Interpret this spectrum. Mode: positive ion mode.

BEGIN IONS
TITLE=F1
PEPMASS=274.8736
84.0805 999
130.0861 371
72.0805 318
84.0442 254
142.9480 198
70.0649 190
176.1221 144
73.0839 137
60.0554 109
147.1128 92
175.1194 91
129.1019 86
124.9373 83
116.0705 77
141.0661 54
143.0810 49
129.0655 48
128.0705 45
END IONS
Small ions: 72.0805 C4H10N+, 70.0649 C4H8N+. Often a marker: 70.0649 (proline immonium); isomers are possible. Retention 0.8 min.

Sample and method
Species: Amycolatopsis japonicum
Acquired on: Orbitrap ID-X
Preparation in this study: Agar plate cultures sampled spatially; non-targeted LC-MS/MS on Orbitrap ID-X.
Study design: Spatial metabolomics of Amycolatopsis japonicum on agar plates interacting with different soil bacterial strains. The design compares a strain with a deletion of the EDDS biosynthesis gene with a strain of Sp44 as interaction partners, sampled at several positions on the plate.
Genotype: EDDS gene deletion mutant
Setting: agar plate
Title: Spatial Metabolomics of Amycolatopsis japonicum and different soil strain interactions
